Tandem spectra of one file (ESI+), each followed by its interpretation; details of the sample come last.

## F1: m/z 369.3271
95.0860	2.6 C7H11+
97.0662	3.3
109.1028	3.6
115.0762	2.3
121.1019	4.6 C9H13+
123.0430	4.5
123.0811	11.0
124.0873	4.1
135.1166	2.7 C10H15+
137.0963	5.0
174.1164	3.0
181.0835	3.1
183.0660	2.9
186.1164	5.5
187.1236	63.3 C12H15N2+
188.1272	8.9
199.1219	3.9
209.0781	4.5
213.1386	5.0 C14H17N2+
237.1103	3.4
354.3041	8.4 C24H38N2+•
369.3271	100.0 precursor
Call: Best ion formula, uncertain: C25H41N2+. Estimated probability 0.68. Observed at 10.7 min.

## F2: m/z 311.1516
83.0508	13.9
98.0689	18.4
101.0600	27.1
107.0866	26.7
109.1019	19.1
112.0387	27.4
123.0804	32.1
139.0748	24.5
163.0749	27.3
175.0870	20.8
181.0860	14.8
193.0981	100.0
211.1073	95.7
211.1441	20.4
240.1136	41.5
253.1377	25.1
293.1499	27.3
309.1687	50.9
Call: Low-mass fragments fit 109.1019 C8H13+, 107.0866 C8H11+. Formula: undetermined. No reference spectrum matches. Observed at 3.1 min.

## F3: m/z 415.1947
97.0646	32.8 C6H9O+
99.0432	15.0 C3H8NaO2+
109.1002	16.0
119.0849	37.9 C9H11+
123.0422	59.8
123.0805	58.9
123.1169	30.9 C9H15+
125.0966	15.3 C8H13O+
137.0589	29.2
137.0963	15.9 C9H13O+
139.0763	18.7 C8H11O2+
179.0676	22.1 C8H12NaO3+
181.0815	25.7
183.0647	23.5
195.1001	16.4 C9H16NaO3+
197.0782	19.3
209.0788	100.0
223.0935	29.5 C10H16NaO4+
237.1143	15.0
251.0921	14.7
255.1197	43.7
415.1902	21.6
Call: Best ion formula, uncertain: C18H32NaO9+. Another ion of the same compound would help confirm this. Estimated probability 0.81. Observed at 9.4 min.

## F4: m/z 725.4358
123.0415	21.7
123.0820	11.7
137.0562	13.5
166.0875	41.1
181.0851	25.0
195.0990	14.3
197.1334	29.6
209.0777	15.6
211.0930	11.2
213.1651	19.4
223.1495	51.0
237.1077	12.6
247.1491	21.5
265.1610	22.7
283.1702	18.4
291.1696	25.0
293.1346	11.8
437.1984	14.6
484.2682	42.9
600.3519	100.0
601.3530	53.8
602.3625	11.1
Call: Formula: undetermined. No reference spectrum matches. Observed at 6.3 min.

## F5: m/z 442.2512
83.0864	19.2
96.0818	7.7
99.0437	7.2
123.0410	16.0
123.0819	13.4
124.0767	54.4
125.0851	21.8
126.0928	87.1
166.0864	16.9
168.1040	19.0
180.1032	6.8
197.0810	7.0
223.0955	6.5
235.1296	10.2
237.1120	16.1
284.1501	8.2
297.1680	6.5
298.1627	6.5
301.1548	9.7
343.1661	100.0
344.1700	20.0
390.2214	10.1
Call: Low-mass fragments fit 126.0928 C7H12NO+, 124.0767 C7H10NO+, 96.0818 C6H10N+, 83.0864 C6H11+. Formula: undetermined. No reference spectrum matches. Observed at 5.2 min.

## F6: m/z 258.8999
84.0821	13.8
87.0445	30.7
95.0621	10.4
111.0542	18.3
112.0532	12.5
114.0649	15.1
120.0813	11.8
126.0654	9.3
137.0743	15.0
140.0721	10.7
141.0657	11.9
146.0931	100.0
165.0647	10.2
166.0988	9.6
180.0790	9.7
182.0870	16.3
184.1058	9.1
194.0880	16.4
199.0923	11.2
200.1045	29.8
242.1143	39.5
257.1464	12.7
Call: Formula: undetermined. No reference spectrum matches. Observed at 0.2 min.

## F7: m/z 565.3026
267.1216	3.4
271.1444	58.8 C16H19N2O2+
272.1522	100.0 C13H22NO5+
273.1552	19.4
333.0620	4.7
344.1737	3.0
345.1811	15.0 C19H25N2O4+
395.2194	3.3
396.2293	3.7
397.2381	12.0
398.2470	3.4
440.2184	29.4 C24H30N3O5+
441.2233	9.5
442.2321	17.0
443.2338	3.2
470.2635	10.7 C26H36N3O5+
563.2893	5.8
565.3013	50.5 precursor
Call: Best ion formula, uncertain: C31H41N4O6+. Estimated probability 0.58. Observed at 4.4 min.

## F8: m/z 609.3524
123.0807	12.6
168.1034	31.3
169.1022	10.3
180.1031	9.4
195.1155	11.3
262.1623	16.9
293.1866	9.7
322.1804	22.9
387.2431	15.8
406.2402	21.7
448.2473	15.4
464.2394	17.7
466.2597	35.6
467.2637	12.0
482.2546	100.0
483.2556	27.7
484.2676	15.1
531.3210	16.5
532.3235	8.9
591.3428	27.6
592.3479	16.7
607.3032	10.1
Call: Neutral losses: H2O to 591.3428. Low-mass fragments fit 169.1022 C13H13+. Candidate ion formulas, none certain: C28H54N2O10P+ (91% of fragment height); C33H50N2NaO7+ (92% of fragment height). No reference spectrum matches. Observed at 5.8 min.

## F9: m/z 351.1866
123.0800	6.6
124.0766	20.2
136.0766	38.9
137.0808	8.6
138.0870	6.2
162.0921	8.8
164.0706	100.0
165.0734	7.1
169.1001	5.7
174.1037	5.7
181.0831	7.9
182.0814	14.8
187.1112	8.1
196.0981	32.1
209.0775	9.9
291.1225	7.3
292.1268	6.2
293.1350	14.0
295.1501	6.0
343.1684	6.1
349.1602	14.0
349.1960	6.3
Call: Candidate ion formulas, none certain: C13H27N4O7+ (81% of fragment height). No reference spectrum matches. Observed at 4.3 min.

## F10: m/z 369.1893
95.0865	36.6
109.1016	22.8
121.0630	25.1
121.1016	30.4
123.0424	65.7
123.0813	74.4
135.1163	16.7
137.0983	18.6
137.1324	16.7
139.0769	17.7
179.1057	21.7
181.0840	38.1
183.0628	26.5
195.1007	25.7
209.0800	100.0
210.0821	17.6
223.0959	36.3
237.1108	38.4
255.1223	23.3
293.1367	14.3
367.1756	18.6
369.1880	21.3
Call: Low-mass fragments fit 137.1324 C10H17+, 121.1016 C9H13+, 109.1016 C8H13+, 95.0865 C7H11+. Candidate ion formulas, none certain: C17H30NaO7+ (92% of fragment height). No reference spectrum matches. Observed at 8.8 min.

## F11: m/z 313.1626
95.0874	25.7
97.0648	21.4 C6H9O+
107.0872	22.3
109.1019	25.7 C8H13+
111.0812	13.2 C7H11O+
121.0623	18.4 C6H10NaO+
121.1020	19.5 C9H13+
123.0428	23.0
123.0810	63.4
123.1174	25.5 C9H15+
135.0800	13.9 C9H11O+
137.1001	24.8
138.0681	11.2 C8H10O2+•
139.1092	12.0 C7H16NaO+
165.0891	11.6 C8H14NaO2+
177.0907	15.7 C11H13O2+
181.0844	100.0
182.0871	14.0
183.0641	61.7 C7H12NaO4+
195.0998	21.2 C9H16NaO3+
217.1225	11.0 C14H17O2+
311.1445	12.0
Call: Best ion formula, uncertain: C14H26NaO6+. The call may need more than this one scan. Estimated probability 0.66. Observed at 9.7 min.

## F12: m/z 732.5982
123.0427	11.6
123.0815	7.4
137.0580	7.4
179.1074	7.9 C11H15O2+
181.0856	9.8
197.0790	7.1
209.0786	8.4
237.1120	9.6
255.1209	14.7
266.2858	8.3 C18H36N+
284.2967	28.3 C18H38NO+
329.1564	13.9
385.1823	7.4
387.1979	6.7
415.1953	6.7
520.5079	11.4 C34H66NO2+
534.5253	22.7 C35H68NO2+
535.5311	8.4
552.5361	100.0 C35H70NO3+
553.5402	37.8
570.5462	47.1 C35H72NO4+
571.5505	23.2
Call: C41H82NO9+; most likely C41H81NO9 as [M+H]+. No structure assigned. Estimated probability 0.94. Observed at 10.2 min.

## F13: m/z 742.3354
123.0424	54.4
123.0817	33.5
137.0607	29.0
151.0737	27.6 C7H9N3O+•
179.1077	20.5 C11H15O2+
181.0834	19.9
193.0843	19.5 C9H11N3O2+•
197.0798	22.9
209.0784	27.9
237.1085	27.6
267.1212	22.5 C9H19N2O7+
307.1549	17.1 C17H23O5+
362.1131	18.2 C20H16N3O4+
385.1877	19.4 C19H29O8+
482.1726	100.0 C28H24N3O5+
483.1790	28.3
692.2947	35.3 C40H42N3O8+
694.3158	25.6 C40H44N3O8+
710.3046	49.9
711.3129	29.0 C40H45N3O9+•
712.3273	36.5 C40H46N3O9+
739.3781	21.9
Call: Best ion formula, uncertain: C41H48N3O10+. Estimated probability 0.59. Observed at 6.1 min.
Possible structures for C41H47N3O10 [M+H]+ (probability): 0.21 COC1C=COC2(C)Oc3c(C)c(O)c4c(O)c(c5c(nc6cc(C)ccn65)c4c3C2=O)NC(=O)C(C)=CC=CC(C)C(O)C(C)C(O)C(C)C(=O)C1C; 0.79 none of these

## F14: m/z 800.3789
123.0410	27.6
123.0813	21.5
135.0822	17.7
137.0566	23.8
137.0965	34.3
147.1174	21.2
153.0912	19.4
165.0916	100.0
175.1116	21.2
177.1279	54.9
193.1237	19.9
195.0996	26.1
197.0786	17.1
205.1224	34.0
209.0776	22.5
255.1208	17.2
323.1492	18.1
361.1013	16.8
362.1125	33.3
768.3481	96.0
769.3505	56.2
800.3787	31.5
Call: Low-mass fragments fit 147.1174 C11H15+, 135.0822 C9H11O+. Formula: undetermined. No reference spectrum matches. Observed at 6.4 min.

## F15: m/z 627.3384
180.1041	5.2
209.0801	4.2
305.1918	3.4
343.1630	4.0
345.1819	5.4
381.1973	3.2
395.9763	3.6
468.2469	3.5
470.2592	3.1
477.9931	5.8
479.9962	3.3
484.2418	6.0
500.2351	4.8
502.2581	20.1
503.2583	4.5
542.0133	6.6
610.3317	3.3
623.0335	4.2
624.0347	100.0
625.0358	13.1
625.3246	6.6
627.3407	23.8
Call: Best ion formula, uncertain: C33H47N4O8+. Another ion of the same compound would help confirm this. Much of the strong signal is not assigned to this ion. Observed at 4.3 min.

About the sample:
Species named by the depositors: Homo sapiens
Mass spectrometer: maXis
Study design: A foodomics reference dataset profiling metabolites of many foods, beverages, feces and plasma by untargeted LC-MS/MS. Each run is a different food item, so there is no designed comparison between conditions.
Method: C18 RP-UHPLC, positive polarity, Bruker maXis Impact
Extract: ethanol
Data set: CIAO C18-LC-MS/MS Positive Polarity
Keywords: fecal, plasma, food
MassIVE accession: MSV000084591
